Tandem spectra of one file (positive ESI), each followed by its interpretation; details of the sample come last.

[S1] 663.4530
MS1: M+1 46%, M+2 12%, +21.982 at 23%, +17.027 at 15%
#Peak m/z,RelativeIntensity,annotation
495.265,100.0,C30H40O4P+ loss of C12H24
439.203,41.5,C26H32O4P+
551.328,14.6,C34H48O4P+ loss of C8H16
383.140,8.2,
57.071,2.6,
ID: [M+H]+ of C42H63O4P; best candidate, uncertain: Tris(2,4-di-tert-butylphenyl)phosphate, CC(C)(C)c1ccc(OP(=O)(Oc2ccc(C(C)(C)C)cc2C(C)(C)C)Oc2ccc(C(C)(C)C)cc2C(C)(C)C)c(C(C)(C)C)c1. Likely class: Organic phosphoric acids and derivatives. (p = 0.51). Observed at 8.3 min. CE 30.
Possible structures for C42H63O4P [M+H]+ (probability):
  0.51 Tris(2,4-di-tert-butylphenyl)phosphate, CC(C)(C)c1ccc(OP(=O)(Oc2ccc(C(C)(C)C)cc2C(C)(C)C)Oc2ccc(C(C)(C)C)cc2C(C)(C)C)c(C(C)(C)C)c1
  0.04 tris(3,5-ditert-butylphenyl) phosphate, CC(C)(C)c1cc(OP(=O)(Oc2cc(C(C)(C)C)cc(C(C)(C)C)c2)Oc2cc(C(C)(C)C)cc(C(C)(C)C)c2)cc(C(C)(C)C)c1
  0.45 something else

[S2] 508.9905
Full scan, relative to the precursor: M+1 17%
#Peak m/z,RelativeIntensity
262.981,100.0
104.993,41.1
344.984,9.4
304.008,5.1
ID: Reads as inorganic or metal-containing ion. (p = 0.80). Observed at 9.0 min. CE 30.

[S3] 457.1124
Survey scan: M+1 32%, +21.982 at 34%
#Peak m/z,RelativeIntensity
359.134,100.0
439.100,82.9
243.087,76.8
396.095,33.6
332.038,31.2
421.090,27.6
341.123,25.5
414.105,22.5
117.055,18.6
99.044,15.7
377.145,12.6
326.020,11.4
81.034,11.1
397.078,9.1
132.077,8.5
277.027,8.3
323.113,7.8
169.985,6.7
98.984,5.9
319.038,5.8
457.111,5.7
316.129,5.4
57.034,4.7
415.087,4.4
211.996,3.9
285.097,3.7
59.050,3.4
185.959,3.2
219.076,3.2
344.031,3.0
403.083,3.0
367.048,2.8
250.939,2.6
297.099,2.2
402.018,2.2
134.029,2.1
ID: Likely flavin mononucleotide, Cc1cc2nc3c(O)nc(=O)nc-3n(CC(O)C(O)C(O)COP(=O)(O)O)c2cc1C (C17H21N4O9P, [M+H]+). Observed at 10.4 min. CE 30.

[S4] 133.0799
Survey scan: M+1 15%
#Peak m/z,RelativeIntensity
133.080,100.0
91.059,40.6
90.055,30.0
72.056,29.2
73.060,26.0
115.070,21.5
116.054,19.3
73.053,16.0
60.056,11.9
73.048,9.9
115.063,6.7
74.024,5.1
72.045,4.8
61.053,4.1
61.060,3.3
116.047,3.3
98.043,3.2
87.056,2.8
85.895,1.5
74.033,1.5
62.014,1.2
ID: The ion is C4H10N3O2+. What was isolated is the M+1 isotope of that ion. Observed at 10.8 min. CE 30.

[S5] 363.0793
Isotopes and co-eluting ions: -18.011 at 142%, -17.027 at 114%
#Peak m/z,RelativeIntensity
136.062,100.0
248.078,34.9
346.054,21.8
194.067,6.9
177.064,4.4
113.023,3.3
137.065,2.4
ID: Precursor loses NH3 to 346.054. Low-mass fragments fit 136.062 C5H6N5+. Often a marker: 136.062 (protonated adenine); isomers are possible. Observed at 11.0 min. CE 30.

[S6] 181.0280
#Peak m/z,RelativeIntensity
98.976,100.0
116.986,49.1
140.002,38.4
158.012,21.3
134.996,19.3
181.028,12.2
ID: Reads as calcium adduct ion (CaC6H9N2O2+). (p = 0.89). Observed at 11.2 min. CE 30.

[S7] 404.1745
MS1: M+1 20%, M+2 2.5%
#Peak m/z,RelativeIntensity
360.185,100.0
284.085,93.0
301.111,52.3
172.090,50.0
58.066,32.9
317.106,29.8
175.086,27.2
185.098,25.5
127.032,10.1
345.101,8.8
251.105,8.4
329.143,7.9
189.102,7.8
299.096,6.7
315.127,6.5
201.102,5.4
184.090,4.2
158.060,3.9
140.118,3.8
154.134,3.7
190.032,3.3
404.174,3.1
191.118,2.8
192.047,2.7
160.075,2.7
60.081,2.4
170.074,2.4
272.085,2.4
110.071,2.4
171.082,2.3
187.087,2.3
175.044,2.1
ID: Precursor loses CO2 to 360.185. Observed at 13.5 min. CE 30.

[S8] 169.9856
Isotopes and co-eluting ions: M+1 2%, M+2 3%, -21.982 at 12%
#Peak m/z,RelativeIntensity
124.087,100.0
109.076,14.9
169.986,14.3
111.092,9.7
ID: Unassigned. Observed at 14.0 min. CE 30.

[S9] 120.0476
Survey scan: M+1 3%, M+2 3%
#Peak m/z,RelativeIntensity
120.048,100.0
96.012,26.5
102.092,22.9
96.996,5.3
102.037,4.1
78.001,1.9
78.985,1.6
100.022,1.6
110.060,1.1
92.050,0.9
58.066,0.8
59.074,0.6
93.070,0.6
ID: Precursor loses H2O to 102.037. Observed at 14.4 min. CE 30.

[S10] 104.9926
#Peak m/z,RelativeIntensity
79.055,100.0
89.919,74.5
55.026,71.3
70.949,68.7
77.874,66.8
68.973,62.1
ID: Reads as inorganic or metal-containing ion. (p = 0.65) The spectrum may be mixed. Observed at 16.3 min. CE 30.

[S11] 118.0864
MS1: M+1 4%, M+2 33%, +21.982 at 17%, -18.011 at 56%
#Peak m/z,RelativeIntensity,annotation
118.086,100.0,C5H12NO2+ precursor
100.112,15.3,
59.074,15.0,
70.066,13.5,C4H8N+ loss of CH4O2
58.066,12.3,C3H8N+ loss of C2H4O2
72.081,10.8,C4H10N+ loss of CH2O2
100.076,2.9,C5H10NO+ loss of H2O
72.072,2.3,
71.069,2.2,
74.097,2.1,C4H12N+ loss of CO2
87.045,1.6,C4H7O2+ loss of CH5N
101.060,1.4,C5H9O2+ loss of NH3
55.055,1.1,C4H7+ loss of CH5NO2
86.097,0.9,
75.974,0.7,
ID: The ion is C5H12NO2+. Likely class: Carboxylic acids and derivatives. (p = 1.00). Observed at 17.3 min. CE 30.

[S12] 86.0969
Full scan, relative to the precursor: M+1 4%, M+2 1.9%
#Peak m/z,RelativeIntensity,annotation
86.097,100.0,C5H12N+ precursor
71.074,76.8,
56.050,8.3,C3H6N+ loss of C2H6
69.070,2.3,
70.066,2.3,
58.066,1.8,
68.050,1.6,
ID: Best ion formula, uncertain: C5H12N+. (p = 0.84). Observed at 19.7 min. CE 30.
Possible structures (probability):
  0.17 n,n,n-trimethylethenaminium, C=C[N+](C)(C)C as [M]+
  0.07 diethyl(methanidylidene)azanium, [CH-]=[N+](CC)CC as [M+H]+
  0.03 N-ethenyl-N-methylethanamine, C=CN(C)CC as [M+H]+
  0.73 something else

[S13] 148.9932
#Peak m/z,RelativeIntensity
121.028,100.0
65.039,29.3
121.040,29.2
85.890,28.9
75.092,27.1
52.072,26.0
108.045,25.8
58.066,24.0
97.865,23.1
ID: No annotation. Observed at 21.5 min. CE 30.

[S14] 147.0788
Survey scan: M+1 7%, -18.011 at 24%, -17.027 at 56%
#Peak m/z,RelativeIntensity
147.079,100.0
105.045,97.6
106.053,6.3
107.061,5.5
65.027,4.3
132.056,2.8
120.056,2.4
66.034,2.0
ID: Low-mass fragments fit 107.061 C6H7N2+, 105.045 C6H5N2+. Observed at 23.2 min. CE 30.

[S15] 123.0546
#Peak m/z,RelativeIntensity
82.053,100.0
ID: Ion C6H7N2O+, likely [M+H]+ of C6H6N2O; structure open. This scan alone may not settle the call. (p = 0.75) The spectrum may be mixed. Observed at 24.7 min. CE 30.
Possible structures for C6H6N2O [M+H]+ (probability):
  0.05 1H-1,4-diazocin-8-one, O=C1C=CC=NC=CN1
  0.04 3-(1H-imidazol-2-yl)prop-1-en-1-one, O=C=CCc1ncc[nH]1
  0.04 8aH-[1,3]oxazolo[3,2-c]pyrimidine, C1=CC2OC=CN2C=N1
  0.87 something else

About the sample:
Source: Mus musculus
MS platform: Thermo Q Exactive HF-X Orbitrap
Sample: method: HILIC positive mode; treatment: fasting 18 h; genotype: hepatic Pptc7 knockout; material: Liver; extract: acetonitrile/methanol/water 4/4/2
Title: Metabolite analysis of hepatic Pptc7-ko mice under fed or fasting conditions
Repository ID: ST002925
